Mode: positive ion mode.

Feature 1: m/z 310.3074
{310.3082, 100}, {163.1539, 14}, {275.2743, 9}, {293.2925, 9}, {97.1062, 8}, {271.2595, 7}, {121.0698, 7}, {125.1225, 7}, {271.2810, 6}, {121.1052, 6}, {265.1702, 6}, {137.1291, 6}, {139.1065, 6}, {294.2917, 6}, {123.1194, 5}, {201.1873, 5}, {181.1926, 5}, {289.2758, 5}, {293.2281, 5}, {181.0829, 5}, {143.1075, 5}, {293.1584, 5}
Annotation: Ion formula probably C20H40NO+. This scan alone may not settle the call. RT = 468 s

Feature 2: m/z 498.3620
{457.3405, 100}, {458.3418, 27}, {233.0928, 24}, {345.2145, 21} [C16H35NaO4P+], {98.9855, 12}, {120.9666, 8}, {459.3485, 6}, {475.3507, 5}, {346.2177, 4}, {234.0968, 3}
Annotation: Ion formula probably C26H54NNaO4P+. This ion alone may not settle the call. (p = 0.64). RT = 525 s

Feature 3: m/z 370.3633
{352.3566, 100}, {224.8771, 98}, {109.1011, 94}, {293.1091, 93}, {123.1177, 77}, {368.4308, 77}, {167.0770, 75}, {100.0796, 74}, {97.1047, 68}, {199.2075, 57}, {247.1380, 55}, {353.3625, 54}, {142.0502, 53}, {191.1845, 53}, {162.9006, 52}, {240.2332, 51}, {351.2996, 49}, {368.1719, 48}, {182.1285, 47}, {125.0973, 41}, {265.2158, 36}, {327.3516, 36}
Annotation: Losses from the precursor: H2O to 352.3566. By mass alone: 123.1177 C9H15+. Formula: undetermined. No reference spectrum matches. RT = 515 s

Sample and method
MS platform: maXis
Preparation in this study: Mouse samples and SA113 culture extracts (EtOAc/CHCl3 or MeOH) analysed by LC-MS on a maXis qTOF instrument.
Strain: SA113
Run type: medium control
Extract: methanol
Study: Staphylococcus aureus SA113 - Mice atopic dermatitis experiments
Accession: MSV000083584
